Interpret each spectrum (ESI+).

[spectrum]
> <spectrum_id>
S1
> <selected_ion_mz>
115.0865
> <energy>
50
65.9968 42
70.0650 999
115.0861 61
Composition C5H11N2O+; not identified further. This scan alone may not settle the call. Elutes at 1146 s.
Peaks:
  70.0650: C4H8N+
  115.0861: C5H11N2O+ (precursor)
Structure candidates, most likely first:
  Ornithine, NCCCC(N)C(=O)O as [M+H-H2O]+, p=30%
  prolinamide, NC(=O)C1CCCN1 as [M+H]+, p=6%
  3-aminopiperidin-2-one, NC1CCCNC1=O as [M+H]+, p=4%
  something else, p=60%

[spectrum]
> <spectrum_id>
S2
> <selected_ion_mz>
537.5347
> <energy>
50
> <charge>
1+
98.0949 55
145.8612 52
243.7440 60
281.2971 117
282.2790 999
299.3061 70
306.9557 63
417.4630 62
[M+H]+ of C34H68N2O2; a weak lead is N-[2-(hexadecanoylamino)ethyl]hexadecanamide, CCCCCCCCCCCCCCCC(=O)NCCNC(=O)CCCCCCCCCCCCCCC or something close to it. This scan alone may not settle the call. Elutes at 1146 s.
Peaks:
  282.2790: C18H36NO+
  299.3061: C18H39N2O+
Structure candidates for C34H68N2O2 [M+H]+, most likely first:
  N-[2-(hexadecanoylamino)ethyl]hexadecanamide, CCCCCCCCCCCCCCCC(=O)NCCNC(=O)CCCCCCCCCCCCCCC, p=53%
  something else, p=47%

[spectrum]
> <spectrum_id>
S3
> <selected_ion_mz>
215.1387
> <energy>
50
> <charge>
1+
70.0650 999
Likely H-Pro-Val-OH, CC(C)C(NC(=O)C1CCCN1)C(=O)O or a close isomer (C10H18N2O3, [M+H]+). Elutes at 1146 s.
Peaks:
  70.0650: C4H8N+
Structure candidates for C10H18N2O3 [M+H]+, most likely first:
  H-Pro-Val-OH, CC(C)C(NC(=O)C1CCCN1)C(=O)O, p=78%
  something else, p=22%

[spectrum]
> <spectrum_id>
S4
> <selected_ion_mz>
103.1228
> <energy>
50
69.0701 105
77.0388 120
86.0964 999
[M+H]+ of C5H14N2, probably Cadaverine, NCCCCCN. Class: Organonitrogen compounds. Elutes at 1146 s.
Peaks:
  86.0964: C5H12N+
Structure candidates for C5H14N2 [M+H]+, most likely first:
  Cadaverine, NCCCCCN, p=86%
  something else, p=14%

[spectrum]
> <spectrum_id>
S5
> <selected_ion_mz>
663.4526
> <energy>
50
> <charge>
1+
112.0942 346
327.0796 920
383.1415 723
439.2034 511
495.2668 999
Composition C42H64O4P+; not identified further. Elutes at 1147 s.

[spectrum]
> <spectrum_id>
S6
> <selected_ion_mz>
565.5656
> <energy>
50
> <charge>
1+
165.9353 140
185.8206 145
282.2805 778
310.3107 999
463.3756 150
Best ion formula, uncertain: C36H73N2O2+. Elutes at 1147 s.

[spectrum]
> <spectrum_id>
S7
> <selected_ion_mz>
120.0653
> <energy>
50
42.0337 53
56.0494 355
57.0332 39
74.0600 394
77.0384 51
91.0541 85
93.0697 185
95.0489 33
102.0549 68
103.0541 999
Composition C4H10NO3+; not identified further. Elutes at 1147 s.

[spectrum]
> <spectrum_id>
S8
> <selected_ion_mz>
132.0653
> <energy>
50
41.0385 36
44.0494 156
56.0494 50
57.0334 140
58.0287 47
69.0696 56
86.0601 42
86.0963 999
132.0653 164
Composition C5H10NO3+; not identified further. Much of the strong signal is not assigned to this ion. The spectrum may be mixed. Elutes at 1147 s.

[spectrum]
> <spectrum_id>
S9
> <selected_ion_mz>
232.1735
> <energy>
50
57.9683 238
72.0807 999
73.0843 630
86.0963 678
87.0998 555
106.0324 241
[M+H]+ of C11H22N2O3; a weak lead is ValylIsoleucine, CCC(C)C(NC(=O)C(N)C(C)C)C(=O)O or something close to it. What was isolated is the M+1 isotope of that ion. Elutes at 1147 s.

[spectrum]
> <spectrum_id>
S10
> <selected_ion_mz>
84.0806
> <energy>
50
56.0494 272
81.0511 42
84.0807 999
Composition C5H10N+; not identified further. This scan alone may not settle the call. Elutes at 1147 s.
Peaks:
  56.0494: C3H6N+
  84.0807: C5H10N+ (precursor)
Structure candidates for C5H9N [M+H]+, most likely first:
  Pentanenitrile, CCCCC#N, p=9%
  2-Methylbutyronitrile, CCC(C)C#N, p=4%
  something else, p=87%

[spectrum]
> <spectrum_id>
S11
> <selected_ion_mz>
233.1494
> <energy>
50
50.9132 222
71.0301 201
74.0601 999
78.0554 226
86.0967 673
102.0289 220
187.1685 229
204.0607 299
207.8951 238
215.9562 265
Best ion formula, uncertain: C10H21N2O4+. Elutes at 1148 s.
Peaks:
  74.0601: C3H8NO+
  78.0554: C2H8NO2+
  86.0967: C5H12N+

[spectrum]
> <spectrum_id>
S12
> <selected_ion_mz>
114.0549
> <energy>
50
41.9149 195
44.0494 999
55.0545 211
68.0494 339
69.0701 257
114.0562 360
Likely formula C5H7NO2 ([M+H]+, ion C5H8NO2+). The spectrum may be mixed. Elutes at 1148 s.
Peaks:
  44.0494: C2H6N+
  55.0545: C4H7+
  68.0494: C4H6N+
  114.0562: C5H8NO2+ (precursor)
Structure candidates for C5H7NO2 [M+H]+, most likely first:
  2,5-Dihydro-1H-pyrrole-2-carboxylic acid, O=C(O)C1C=CCN1, p=7%
  Propargylglycine, C#CCC(N)C(=O)O, p=4%
  4-methylideneazetidine-2-carboxylic acid, C=C1CC(C(=O)O)N1, p=3%
  something else, p=86%

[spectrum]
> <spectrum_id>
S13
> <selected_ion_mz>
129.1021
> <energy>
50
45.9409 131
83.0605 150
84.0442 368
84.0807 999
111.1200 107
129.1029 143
Likely formula C6H12N2O ([M+H]+, ion C6H13N2O+). Class: Carboxylic acids and derivatives. Elutes at 1148 s.
Peaks:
  83.0605: C4H7N2+
  84.0442: C4H6NO+
  84.0807: C5H10N+
  129.1029: C6H13N2O+ (precursor)
Structure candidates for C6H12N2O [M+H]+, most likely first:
  NC1CCCCNC1=O, p=18%
  something else, p=82%

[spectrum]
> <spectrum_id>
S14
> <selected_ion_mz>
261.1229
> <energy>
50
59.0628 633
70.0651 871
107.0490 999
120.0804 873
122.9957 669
[M+H]+ of C14H16N2O3; a weak lead is cyclo(tyrosyl-prolyl), O=C1NC(Cc2ccc(O)cc2)C(=O)N2CCCC12 or something close to it. Elutes at 1149 s.
Peaks:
  70.0651: C4H8N+
  107.0490: C7H7O+
  120.0804: C8H10N+
Structure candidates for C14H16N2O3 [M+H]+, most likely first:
  cyclo(tyrosyl-prolyl), O=C1NC(Cc2ccc(O)cc2)C(=O)N2CCCC12, p=48%
  something else, p=52%

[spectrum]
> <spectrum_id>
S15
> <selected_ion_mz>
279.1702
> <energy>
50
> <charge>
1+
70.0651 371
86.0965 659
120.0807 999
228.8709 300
Likely H-Ile-Phe, CCC(C)C(N)C(=O)NC(Cc1ccccc1)C(=O)O or a close isomer (C15H22N2O3, [M+H]+). Elutes at 1149 s.
Peaks:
  70.0651: C4H8N+
  86.0965: C5H12N+
  120.0807: C8H10N+
Structure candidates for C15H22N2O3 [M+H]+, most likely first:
  H-Leu-Phe-OH, CC(C)CC(N)C(=O)NC(Cc1ccccc1)C(=O)O, p=29%
  H-Ile-Phe, CCC(C)C(N)C(=O)NC(Cc1ccccc1)C(=O)O, p=3%
  something else, p=68%

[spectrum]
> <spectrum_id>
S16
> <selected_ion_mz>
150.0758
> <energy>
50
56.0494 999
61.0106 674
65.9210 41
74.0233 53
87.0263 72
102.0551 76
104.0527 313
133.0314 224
Likely formula C5H11NO4 ([M+H]+, ion C5H12NO4+). Much of the strong signal is not assigned to this ion. The spectrum may be mixed. Elutes at 1149 s.

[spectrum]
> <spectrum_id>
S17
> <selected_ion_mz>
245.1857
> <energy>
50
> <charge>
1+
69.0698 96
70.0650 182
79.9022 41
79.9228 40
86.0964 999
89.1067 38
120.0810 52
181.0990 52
[M+H]+ of C12H24N2O3; a weak lead is H-Leu-Ile-OH, CCC(C)C(NC(=O)C(N)CC(C)C)C(=O)O or something close to it. Elutes at 1149 s.
Peaks:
  69.0698: C5H9+
  70.0650: C4H8N+
  86.0964: C5H12N+
  120.0810: C8H10N+

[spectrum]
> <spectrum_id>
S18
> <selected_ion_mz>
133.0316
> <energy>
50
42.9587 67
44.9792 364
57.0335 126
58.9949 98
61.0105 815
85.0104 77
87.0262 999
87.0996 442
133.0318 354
Likely formula C5H8O2S ([M+H]+, ion C5H9O2S+). Elutes at 1149 s.
Peaks:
  44.9792: CHS+
  57.0335: C3H5O+
  58.9949: C2H3S+
  61.0105: C2H5S+
  85.0104: C4H5S+
  87.0262: C4H7S+
  133.0318: C5H9O2S+ (precursor)
Structure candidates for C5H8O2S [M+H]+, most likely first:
  3-methylsulfanyloxolan-2-one, CSC1CCOC1=O, p=19%
  something else, p=81%

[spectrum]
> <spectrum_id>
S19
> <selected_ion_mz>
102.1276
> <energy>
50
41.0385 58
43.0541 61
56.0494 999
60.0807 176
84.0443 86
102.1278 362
Likely formula C6H15N ([M+H]+, ion C6H16N+). The spectrum may be mixed. Elutes at 1149 s.

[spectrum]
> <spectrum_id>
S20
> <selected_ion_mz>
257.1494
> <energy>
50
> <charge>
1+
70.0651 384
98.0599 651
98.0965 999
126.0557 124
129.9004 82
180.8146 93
Likely formula C12H20N2O4 ([M+H]+, ion C12H21N2O4+). Elutes at 1150 s.
Peaks:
  70.0651: C4H8N+
  98.0599: C5H8NO+
  98.0965: C6H12N+
  126.0557: C6H8NO2+
Structure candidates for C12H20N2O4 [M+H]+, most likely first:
  CCC(C)C(NC(=O)CN1CCCC1=O)C(=O)O, p=10%
  CC(C)CC(NC(=O)C1CCCN1C=O)C(=O)O (in silico), p=6%
  CCC(C)C(NC(=O)C1CCCN1C=O)C(=O)O (in silico), p=5%
  CC(C)CC(NC(=O)CN1CCCC1=O)C(=O)O, p=3%
  something else, p=76%

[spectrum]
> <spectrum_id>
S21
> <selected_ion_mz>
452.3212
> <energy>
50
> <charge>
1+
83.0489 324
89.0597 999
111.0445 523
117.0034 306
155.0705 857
Tentatively Bis[2-(2-butoxyethoxy)ethyl] hexandioate, CCCCOCCOCCOC(=O)CCCCC(=O)OCCOCCOCCCC (C22H42O8, [M+NH4]+). Elutes at 1150 s.
Peaks:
  83.0489: C5H7O+
  89.0597: C4H9O2+
  111.0445: C6H7O2+
  155.0705: C8H11O3+
Structure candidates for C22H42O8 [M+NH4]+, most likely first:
  Bis[2-(2-butoxyethoxy)ethyl] hexandioate, CCCCOCCOCCOC(=O)CCCCC(=O)OCCOCCOCCCC, p=60%
  CCCCCCCCCCCC(=O)OCC(O)C1OCC(OCCO)C1OCCO, p=16%
  something else, p=24%

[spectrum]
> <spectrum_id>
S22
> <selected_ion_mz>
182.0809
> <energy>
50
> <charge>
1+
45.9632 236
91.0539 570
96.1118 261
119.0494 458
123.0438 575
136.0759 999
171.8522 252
[M+H]+ of C9H11NO3, probably Tyrosine, NC(Cc1ccc(O)cc1)C(=O)O. Elutes at 1150 s.
Peaks:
  91.0539: C7H7+ benzyl/tropylium
  119.0494: C8H7O+
  123.0438: C7H7O2+
  136.0759: C8H10NO+ tyrosine immonium
Structure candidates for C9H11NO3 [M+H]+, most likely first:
  Tyrosine, NC(Cc1ccc(O)cc1)C(=O)O, p=89%
  something else, p=11%

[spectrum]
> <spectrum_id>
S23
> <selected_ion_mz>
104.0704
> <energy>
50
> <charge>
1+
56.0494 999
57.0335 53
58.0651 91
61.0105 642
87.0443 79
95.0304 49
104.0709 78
Likely formula C4H9NO2 ([M+H]+, ion C4H10NO2+). Elutes at 1151 s.
Peaks:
  56.0494: C3H6N+
  57.0335: C3H5O+
  58.0651: C3H8N+
  87.0443: C4H7O2+
  104.0709: C4H10NO2+ (precursor)
Structure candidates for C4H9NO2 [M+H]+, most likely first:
  (3-aminooxetan-3-yl)methanol, NC1(CO)COC1, p=11%
  something else, p=89%

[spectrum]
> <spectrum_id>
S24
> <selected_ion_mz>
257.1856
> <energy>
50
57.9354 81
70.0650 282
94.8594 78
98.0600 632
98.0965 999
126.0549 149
Best ion formula, uncertain: C13H25N2O3+. The spectrum may be mixed. Elutes at 1151 s.
Peaks:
  70.0650: C4H8N+
  98.0600: C5H8NO+
  98.0965: C6H12N+
  126.0549: C6H8NO2+

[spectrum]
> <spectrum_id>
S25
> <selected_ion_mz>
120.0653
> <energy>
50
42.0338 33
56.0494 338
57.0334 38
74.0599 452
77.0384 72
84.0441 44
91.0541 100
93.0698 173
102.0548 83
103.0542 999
Composition C4H10NO3+; not identified further. Elutes at 1152 s.

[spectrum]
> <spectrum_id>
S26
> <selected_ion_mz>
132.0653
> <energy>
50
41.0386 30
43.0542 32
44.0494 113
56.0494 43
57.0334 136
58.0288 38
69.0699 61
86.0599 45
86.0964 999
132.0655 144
Composition C5H10NO3+; not identified further. Much of the strong signal is not assigned to this ion. The spectrum may be mixed. Elutes at 1152 s.

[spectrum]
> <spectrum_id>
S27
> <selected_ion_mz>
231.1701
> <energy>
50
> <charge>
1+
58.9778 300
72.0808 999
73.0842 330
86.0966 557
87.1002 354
[M+H]+ of C11H22N2O3; a weak lead is ValylIsoleucine, CCC(C)C(NC(=O)C(N)C(C)C)C(=O)O or something close to it. Elutes at 1152 s.
Peaks:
  72.0808: C4H10N+
  86.0966: C5H12N+
Structure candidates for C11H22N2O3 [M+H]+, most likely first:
  Valylleucine, CC(C)CC(NC(=O)C(N)C(C)C)C(=O)O, p=15%
  ValylIsoleucine, CCC(C)C(NC(=O)C(N)C(C)C)C(=O)O, p=6%
  something else, p=79%

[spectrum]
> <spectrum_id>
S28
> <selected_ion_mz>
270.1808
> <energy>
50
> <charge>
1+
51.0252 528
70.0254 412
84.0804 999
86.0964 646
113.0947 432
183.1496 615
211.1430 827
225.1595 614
Composition C13H24N3O3+; not identified further. This scan alone may not settle the call. Elutes at 1152 s.
Peaks:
  84.0804: C5H10N+
  86.0964: C5H12N+
  183.1496: C10H19N2O+
  211.1430: C11H19N2O2+
  225.1595: C12H21N2O2+

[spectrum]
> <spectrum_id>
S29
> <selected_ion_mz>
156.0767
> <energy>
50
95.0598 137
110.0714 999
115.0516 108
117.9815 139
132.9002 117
Likely formula C6H9N3O2 ([M+H]+, ion C6H10N3O2+). Elutes at 1153 s.
Peaks:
  95.0598: C5H7N2+
  110.0714: C5H8N3+
Structure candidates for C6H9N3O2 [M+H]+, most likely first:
  histidine, NC(Cc1c[nH]cn1)C(=O)O, p=37%
  3-Imidazolyl-alanine, NC(Cc1ncc[nH]1)C(=O)O, p=4%
  something else, p=59%

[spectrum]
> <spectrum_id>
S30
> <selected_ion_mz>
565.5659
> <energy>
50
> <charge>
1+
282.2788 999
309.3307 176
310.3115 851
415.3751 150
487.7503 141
Composition C36H73N2O2+; not identified further. Elutes at 1153 s.

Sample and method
Species: Escherichia coli
Acquired on: Thermo Orbitrap Exploris 240
Sample metadata: time: 4 h; treatment: untreated growth control; material: culture supernatant; strain: clinical isolate
Dataset: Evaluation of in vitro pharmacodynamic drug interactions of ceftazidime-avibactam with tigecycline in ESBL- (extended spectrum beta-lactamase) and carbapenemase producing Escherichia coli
